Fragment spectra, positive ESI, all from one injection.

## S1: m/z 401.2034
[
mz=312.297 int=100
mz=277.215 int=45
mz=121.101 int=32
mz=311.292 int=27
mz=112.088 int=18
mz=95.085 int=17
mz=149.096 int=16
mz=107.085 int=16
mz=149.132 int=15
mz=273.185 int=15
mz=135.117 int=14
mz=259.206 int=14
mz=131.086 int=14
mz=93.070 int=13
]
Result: Fragments with one fitting formula: 149.132 C11H17+, 135.117 C10H15+, 121.101 C9H13+, 107.085 C8H11+, 95.085 C7H11+, 93.070 C7H9+. No confident formula. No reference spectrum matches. It comes off at 9.6 min.

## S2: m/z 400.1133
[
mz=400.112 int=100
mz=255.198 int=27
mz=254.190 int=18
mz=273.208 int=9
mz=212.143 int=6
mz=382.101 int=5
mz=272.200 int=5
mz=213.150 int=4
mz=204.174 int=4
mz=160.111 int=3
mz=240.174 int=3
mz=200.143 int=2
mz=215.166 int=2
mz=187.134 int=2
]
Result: Precursor loses H2O to 382.101. Fragments with one fitting formula: 160.111 C11H14N+. No confident formula. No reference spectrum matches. It comes off at 5.6 min.

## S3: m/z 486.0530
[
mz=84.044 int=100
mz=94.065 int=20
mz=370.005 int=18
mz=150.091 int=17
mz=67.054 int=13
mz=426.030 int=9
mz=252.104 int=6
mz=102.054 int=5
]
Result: Fragments with one fitting formula: 150.091 C9H12NO+, 94.065 C6H8N+, 84.044 C4H6NO+, 67.054 C5H7+. Formula candidates: C19H22NO8P2S+ (score 0.38, explains 90%); C13H21NNaO15S+ (score 0.13, explains 86%). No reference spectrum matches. It comes off at 5.9 min.

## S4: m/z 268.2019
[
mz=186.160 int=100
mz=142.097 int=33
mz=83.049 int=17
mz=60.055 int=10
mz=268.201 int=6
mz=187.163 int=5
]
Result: Ion formula probably C14H26N3O2+. It comes off at 6.7 min.
Peak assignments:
- m/z 83.049 C5H7O+ (loss of C9H19N3O)
- m/z 142.097 C6H12N3O+ (loss of C8H14O)
- m/z 186.160 C9H20N3O+ (loss of C5H6O)
- m/z 268.201 precursor

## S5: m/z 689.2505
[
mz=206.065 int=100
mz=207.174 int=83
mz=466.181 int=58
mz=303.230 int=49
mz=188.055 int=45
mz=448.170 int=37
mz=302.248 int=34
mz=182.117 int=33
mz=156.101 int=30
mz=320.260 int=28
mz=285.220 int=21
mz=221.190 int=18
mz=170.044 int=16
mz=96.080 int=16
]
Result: Fragments with one fitting formula: 170.044 C7H8NO4+, 156.101 C8H14NO2+, 96.080 C6H10N+. No confident formula. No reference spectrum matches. It comes off at 6.6 min.

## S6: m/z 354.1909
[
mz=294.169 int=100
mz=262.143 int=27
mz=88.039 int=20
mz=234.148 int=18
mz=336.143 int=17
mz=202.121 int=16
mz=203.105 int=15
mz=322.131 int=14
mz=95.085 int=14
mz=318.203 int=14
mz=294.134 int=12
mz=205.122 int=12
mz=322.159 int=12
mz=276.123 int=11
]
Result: Precursor loses C2H4O2 to 294.169. Formula candidates: C18H28NO6+ (score 0.91, explains 56%). Assuming C18H28NO6+: fragments: 294.169 C16H24NO4+, 262.143 C15H20NO3+, 234.148 C14H20NO2+, 205.122 C13H17O2+, 203.105 C13H15O2+, 202.121 C13H16NO+, 95.085 C7H11+, 88.039 C3H6NO2+. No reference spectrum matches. It comes off at 4.9 min.

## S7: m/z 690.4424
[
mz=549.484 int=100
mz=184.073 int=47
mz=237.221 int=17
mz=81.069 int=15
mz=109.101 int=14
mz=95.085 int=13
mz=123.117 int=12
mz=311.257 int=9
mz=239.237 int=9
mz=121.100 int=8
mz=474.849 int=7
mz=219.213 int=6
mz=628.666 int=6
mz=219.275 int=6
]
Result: Fragments with one fitting formula: 123.117 C9H15+, 121.100 C9H13+, 95.085 C7H11+, 81.069 C6H9+. No confident formula. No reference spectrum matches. It comes off at 10.3 min.

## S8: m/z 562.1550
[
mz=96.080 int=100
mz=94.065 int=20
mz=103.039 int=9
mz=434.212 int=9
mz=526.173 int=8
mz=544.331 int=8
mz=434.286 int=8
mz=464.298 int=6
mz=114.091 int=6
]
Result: Fragments with one fitting formula: 114.091 C6H12NO+, 103.039 C4H7O3+, 96.080 C6H10N+, 94.065 C6H8N+. No confident formula. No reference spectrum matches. It comes off at 6.3 min.

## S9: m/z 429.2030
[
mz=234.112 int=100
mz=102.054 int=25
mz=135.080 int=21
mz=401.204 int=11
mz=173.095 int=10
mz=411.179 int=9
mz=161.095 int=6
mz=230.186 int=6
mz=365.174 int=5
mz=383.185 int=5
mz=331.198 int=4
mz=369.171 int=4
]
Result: C23H29N2O6+; most likely C23H28N2O6 as [M+H]+. No structure assigned. It comes off at 6.3 min.
Possible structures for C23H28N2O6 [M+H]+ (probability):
- CC(C)(c1ccc(OCC(O)CNC=O)cc1)c1ccc(OCC2CNC(=O)O2)cc1 (in silico) 0.15
- other 0.85
Peak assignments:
- m/z 102.054 C4H8NO2+
- m/z 135.080 C9H11O+
- m/z 161.095 C11H13O+
- m/z 173.095 C12H13O+
- m/z 234.112 C13H16NO3+ (loss of C10H13NO3)

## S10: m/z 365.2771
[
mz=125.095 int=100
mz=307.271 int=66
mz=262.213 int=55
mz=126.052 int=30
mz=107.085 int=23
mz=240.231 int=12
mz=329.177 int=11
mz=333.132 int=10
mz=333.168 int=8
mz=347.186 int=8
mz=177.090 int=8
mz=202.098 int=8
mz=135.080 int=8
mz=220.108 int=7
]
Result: Fragments with one fitting formula: 135.080 C9H11O+, 125.095 C8H13O+, 107.085 C8H11+. No confident formula. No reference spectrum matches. It comes off at 7.5 min.

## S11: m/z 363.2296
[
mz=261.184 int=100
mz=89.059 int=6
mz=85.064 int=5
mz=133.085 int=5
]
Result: Formula candidates: C18H36O5P+ (score 0.58, explains 78%). If right, neutral C18H35O5P, [M+H]+. Assuming C18H36O5P+: main product ions: 261.184 C17H25O2+, 85.064 C5H9O+. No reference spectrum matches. It comes off at 10.0 min.

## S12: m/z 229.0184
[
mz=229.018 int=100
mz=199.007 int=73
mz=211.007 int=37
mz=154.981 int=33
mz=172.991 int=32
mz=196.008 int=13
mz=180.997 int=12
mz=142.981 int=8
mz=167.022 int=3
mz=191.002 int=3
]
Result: Precursor loses H2O to 211.007, CH2O to 199.007. No confident formula. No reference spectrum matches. It comes off at 15.0 min.

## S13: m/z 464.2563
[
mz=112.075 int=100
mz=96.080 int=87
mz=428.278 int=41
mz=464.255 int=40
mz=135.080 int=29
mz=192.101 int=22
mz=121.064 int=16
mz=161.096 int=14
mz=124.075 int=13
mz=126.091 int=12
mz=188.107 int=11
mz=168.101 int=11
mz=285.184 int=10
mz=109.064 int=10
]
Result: Precursor loses HCl to 428.278. Fragments with one fitting formula: 168.101 C9H14NO2+, 135.080 C9H11O+, 126.091 C7H12NO+, 124.075 C7H10NO+, 121.064 C8H9O+, 112.075 C6H10NO+, 109.064 C7H9O+, 96.080 C6H10N+. No confident formula. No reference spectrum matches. It comes off at 7.5 min.

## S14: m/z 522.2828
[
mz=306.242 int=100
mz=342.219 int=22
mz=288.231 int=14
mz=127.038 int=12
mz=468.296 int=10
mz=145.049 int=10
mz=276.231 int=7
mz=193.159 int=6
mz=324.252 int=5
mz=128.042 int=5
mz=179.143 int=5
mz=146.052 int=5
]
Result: Precursor loses C6H12O6 to 342.219. Fragments with one fitting formula: 145.049 C6H9O4+, 127.038 C6H7O3+. No confident formula. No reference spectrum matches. It comes off at 7.1 min.

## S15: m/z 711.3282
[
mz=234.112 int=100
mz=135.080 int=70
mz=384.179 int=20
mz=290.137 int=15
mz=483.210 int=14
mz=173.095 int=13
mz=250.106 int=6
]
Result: Ion formula probably C41H47N2O9+. It comes off at 8.7 min.
Peak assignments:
- m/z 135.080 C9H11O+
- m/z 173.095 C12H13O+
- m/z 234.112 C13H16NO3+
- m/z 250.106 C13H16NO4+
- m/z 290.137 C16H20NO4+
- m/z 384.179 C22H26NO5+
- m/z 483.210 C26H31N2O7+

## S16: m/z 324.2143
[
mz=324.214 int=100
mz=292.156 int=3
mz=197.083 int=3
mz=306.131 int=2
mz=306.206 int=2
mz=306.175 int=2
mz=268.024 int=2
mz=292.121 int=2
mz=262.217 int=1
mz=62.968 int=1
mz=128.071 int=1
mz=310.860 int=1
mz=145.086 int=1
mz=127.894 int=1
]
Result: Ion formula probably C16H31NNaO4+. This ion alone may not settle the call. It comes off at 6.8 min.

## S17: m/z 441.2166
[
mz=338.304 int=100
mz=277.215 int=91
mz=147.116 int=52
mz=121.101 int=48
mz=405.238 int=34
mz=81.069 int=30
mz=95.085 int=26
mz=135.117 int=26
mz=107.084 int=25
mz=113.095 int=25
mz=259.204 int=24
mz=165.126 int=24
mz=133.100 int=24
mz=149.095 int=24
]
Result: Precursor loses HCl to 405.238. Fragments with one fitting formula: 165.126 C11H17O+, 149.095 C10H13O+, 147.116 C11H15+, 135.117 C10H15+, 133.100 C10H13+, 121.101 C9H13+, 95.085 C7H11+, 81.069 C6H9+. No confident formula. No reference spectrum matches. It comes off at 8.6 min.

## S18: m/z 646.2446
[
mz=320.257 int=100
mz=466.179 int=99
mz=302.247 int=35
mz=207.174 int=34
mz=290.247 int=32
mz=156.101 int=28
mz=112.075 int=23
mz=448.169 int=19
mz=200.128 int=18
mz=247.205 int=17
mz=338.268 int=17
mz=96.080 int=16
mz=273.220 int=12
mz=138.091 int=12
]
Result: Precursor loses C6H12O6 to 466.179. Formula candidates: C27H40N3O15+ (score 0.54, explains 97%). Assuming C27H40N3O15+: peaks explained: 466.179 C21H28N3O9+, 448.169 C21H26N3O8+, 338.268 C20H36NO3+, 320.257 C20H34NO2+, 302.247 C20H32NO+, 290.247 C19H32NO+, 273.220 C19H29O+, 247.205 C17H27O+, 207.174 C14H23O+, 200.128 C10H18NO3+, 156.101 C8H14NO2+, 138.091 C8H12NO+, 112.075 C6H10NO+, 96.080 C6H10N+. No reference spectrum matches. It comes off at 6.9 min.

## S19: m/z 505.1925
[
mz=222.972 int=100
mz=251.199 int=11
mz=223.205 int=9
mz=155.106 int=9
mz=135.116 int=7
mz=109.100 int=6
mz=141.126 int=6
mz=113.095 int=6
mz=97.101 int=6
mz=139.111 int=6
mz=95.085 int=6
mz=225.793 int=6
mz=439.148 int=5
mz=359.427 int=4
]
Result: Fragments with one fitting formula: 155.106 C9H15O2+, 139.111 C9H15O+, 113.095 C7H13O+, 97.101 C7H13+, 95.085 C7H11+. No confident formula. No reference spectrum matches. It comes off at 10.6 min.

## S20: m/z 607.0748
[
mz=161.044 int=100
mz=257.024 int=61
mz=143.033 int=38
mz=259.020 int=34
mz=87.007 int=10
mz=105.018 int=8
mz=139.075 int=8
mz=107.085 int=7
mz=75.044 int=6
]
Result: Fragments with one fitting formula: 161.044 C6H9O5+, 143.033 C6H7O4+, 139.075 C8H11O2+, 107.085 C8H11+, 105.018 C3H5O4+, 87.007 C3H3O3+, 75.044 C3H7O2+. No confident formula. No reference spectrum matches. It comes off at 7.0 min.

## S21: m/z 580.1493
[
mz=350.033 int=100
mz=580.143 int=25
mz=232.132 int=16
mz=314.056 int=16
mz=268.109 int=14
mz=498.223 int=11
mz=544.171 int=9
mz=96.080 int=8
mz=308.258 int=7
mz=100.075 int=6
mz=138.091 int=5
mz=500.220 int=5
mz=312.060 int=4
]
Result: Fragments with one fitting formula: 100.075 C5H10NO+, 96.080 C6H10N+. No confident formula. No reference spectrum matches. It comes off at 5.7 min.

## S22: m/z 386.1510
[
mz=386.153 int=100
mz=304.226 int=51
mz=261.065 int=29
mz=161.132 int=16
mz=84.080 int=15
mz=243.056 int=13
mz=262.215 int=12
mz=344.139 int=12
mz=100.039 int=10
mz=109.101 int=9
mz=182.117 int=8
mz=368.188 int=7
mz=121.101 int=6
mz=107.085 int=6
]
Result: Precursor loses C2H2O to 344.139. Fragments with one fitting formula: 161.132 C12H17+, 121.101 C9H13+, 109.101 C8H13+, 107.085 C8H11+, 100.039 C4H6NO2+, 84.080 C5H10N+. No confident formula. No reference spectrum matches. It comes off at 6.1 min.

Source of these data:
Source given for the study: environmental samples
Instrument: LTQ Orbitrap Elite
Study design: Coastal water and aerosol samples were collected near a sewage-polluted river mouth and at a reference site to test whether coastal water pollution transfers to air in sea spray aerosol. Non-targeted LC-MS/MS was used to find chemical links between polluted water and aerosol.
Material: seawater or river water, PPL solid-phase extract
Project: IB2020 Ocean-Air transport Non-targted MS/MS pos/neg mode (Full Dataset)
